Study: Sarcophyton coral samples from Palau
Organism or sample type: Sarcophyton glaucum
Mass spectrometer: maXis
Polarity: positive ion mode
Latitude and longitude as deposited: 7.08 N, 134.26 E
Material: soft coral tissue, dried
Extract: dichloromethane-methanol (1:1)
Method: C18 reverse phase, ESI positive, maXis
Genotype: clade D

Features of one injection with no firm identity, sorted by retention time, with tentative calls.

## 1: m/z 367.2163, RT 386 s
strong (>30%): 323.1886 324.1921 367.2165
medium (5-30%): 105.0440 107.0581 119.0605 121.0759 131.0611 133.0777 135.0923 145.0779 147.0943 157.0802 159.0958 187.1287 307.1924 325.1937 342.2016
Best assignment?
Fragments with one fitting formula: 119.0605 C7H7N2+. Formula: undetermined. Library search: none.

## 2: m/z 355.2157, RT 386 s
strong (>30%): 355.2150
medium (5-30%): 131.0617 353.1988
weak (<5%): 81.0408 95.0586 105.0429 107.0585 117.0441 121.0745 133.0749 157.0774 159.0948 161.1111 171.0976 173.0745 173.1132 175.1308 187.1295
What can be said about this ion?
Fragments with one fitting formula: 117.0441 C7H5N2+. Formula: undetermined. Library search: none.

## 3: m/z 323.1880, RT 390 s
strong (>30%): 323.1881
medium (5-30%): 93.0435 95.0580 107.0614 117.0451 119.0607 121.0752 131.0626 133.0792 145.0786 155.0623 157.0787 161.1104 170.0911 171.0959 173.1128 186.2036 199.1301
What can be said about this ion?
Fragments with one fitting formula: 119.0607 C7H7N2+, 117.0451 C7H5N2+. Formula: undetermined. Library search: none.

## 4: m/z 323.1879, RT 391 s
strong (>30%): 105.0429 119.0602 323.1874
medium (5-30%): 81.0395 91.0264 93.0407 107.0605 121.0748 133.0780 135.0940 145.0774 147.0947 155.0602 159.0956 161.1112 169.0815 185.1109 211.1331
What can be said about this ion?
Fragments with one fitting formula: 119.0602 C7H7N2+, 107.0605 C6H7N2+. Formula: undetermined. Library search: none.

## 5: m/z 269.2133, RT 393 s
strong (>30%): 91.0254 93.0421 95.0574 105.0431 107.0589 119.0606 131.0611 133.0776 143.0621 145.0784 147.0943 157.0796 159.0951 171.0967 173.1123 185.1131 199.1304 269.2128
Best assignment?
Formula: undetermined. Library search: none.

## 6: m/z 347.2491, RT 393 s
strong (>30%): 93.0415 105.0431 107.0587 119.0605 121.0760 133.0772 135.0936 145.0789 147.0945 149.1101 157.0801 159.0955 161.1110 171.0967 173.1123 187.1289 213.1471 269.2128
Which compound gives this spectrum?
Fragments with one fitting formula: 119.0605 C7H7N2+. Formula: undetermined. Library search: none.

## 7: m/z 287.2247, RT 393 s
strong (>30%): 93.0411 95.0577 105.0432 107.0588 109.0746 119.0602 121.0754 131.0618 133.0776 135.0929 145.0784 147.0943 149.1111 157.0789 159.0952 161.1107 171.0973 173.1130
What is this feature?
Fragments with one fitting formula: 119.0602 C7H7N2+. Formula: undetermined. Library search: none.

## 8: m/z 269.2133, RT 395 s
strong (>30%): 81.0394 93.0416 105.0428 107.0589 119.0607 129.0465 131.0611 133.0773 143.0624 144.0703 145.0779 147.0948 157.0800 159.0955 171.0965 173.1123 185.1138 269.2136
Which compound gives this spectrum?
Formula: undetermined. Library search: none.

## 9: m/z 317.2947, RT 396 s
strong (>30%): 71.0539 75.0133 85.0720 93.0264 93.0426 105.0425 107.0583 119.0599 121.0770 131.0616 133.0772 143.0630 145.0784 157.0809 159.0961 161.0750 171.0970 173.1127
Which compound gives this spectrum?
Fragments with one fitting formula: 119.0599 C7H7N2+. Formula: undetermined. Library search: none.

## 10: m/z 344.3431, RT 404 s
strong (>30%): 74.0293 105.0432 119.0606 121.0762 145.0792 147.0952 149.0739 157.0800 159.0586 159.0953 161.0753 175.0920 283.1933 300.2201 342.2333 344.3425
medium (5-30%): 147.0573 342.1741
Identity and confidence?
Fragments with one fitting formula: 119.0606 C7H7N2+. Formula: undetermined. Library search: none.

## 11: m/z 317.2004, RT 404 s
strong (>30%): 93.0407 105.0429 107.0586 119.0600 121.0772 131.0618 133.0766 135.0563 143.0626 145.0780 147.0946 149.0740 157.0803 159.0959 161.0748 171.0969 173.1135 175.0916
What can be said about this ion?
Fragments with one fitting formula: 119.0600 C7H7N2+. Formula: undetermined. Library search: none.

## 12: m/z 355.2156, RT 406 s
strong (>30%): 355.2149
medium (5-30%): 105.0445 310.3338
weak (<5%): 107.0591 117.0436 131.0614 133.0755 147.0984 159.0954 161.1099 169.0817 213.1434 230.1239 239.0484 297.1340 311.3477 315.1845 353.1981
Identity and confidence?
Fragments with one fitting formula: 105.0445 C6H5N2+. Formula: undetermined. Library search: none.

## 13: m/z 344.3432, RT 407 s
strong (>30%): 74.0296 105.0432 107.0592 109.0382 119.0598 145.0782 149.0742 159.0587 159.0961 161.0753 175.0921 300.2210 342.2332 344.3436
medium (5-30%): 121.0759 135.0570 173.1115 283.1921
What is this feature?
Fragments with one fitting formula: 119.0598 C7H7N2+. Formula: undetermined. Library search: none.

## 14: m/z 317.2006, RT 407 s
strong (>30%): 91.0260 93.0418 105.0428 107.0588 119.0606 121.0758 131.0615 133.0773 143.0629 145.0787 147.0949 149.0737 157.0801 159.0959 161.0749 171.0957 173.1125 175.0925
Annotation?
Fragments with one fitting formula: 119.0606 C7H7N2+. Formula: undetermined. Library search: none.

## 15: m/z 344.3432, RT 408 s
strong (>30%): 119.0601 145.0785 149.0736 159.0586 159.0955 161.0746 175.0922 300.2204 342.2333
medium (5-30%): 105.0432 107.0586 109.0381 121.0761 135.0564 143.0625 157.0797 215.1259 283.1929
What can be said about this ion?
Fragments with one fitting formula: 119.0601 C7H7N2+. Formula: undetermined. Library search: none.

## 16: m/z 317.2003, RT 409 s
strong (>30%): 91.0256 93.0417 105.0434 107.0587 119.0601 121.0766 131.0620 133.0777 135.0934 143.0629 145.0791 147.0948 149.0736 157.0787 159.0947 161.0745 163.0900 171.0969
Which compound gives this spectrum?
Fragments with one fitting formula: 119.0601 C7H7N2+. Formula: undetermined. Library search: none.

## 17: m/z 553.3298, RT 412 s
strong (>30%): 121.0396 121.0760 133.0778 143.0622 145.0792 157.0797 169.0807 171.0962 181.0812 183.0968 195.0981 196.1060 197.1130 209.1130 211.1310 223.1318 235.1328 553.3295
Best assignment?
Formula: undetermined. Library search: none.

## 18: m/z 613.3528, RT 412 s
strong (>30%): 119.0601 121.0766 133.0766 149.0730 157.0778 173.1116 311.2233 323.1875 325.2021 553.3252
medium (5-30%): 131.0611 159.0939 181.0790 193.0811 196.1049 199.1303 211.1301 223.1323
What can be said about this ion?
Fragments with one fitting formula: 119.0601 C7H7N2+. Formula: undetermined. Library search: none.

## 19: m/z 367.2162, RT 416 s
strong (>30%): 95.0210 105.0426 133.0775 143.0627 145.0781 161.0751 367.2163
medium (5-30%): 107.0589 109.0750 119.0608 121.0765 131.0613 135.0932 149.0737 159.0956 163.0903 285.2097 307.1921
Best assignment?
Fragments with one fitting formula: 119.0608 C7H7N2+. Formula: undetermined. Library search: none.

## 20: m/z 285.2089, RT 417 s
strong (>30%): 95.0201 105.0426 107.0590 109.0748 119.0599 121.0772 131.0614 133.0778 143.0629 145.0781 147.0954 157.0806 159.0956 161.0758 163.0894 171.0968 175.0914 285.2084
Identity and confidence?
Fragments with one fitting formula: 119.0599 C7H7N2+. Formula: undetermined. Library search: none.

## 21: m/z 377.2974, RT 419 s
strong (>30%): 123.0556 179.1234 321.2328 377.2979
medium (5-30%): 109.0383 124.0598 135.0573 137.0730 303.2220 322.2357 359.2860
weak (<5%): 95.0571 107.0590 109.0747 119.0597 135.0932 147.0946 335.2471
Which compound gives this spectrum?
Neutral losses: H2O to 359.2860. Fragments with one fitting formula: 123.0556 C6H7N2O+. Formula: undetermined. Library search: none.

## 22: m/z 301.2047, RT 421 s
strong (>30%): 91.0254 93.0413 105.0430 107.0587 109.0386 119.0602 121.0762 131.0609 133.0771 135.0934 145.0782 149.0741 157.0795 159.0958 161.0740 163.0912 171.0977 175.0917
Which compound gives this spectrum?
Formula: undetermined. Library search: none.

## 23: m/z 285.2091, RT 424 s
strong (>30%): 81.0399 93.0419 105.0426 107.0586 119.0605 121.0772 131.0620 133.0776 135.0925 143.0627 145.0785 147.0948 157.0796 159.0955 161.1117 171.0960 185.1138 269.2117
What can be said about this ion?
Fragments with one fitting formula: 119.0605 C7H7N2+. Formula: undetermined. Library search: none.

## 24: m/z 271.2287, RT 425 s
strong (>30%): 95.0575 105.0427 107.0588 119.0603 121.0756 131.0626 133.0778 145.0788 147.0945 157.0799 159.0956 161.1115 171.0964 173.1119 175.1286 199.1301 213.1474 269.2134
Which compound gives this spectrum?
Formula: undetermined. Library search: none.

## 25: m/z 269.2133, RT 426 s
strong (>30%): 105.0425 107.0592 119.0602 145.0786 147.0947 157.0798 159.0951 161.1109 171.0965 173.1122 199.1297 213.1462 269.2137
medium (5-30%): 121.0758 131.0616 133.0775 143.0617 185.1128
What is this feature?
Formula: undetermined. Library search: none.
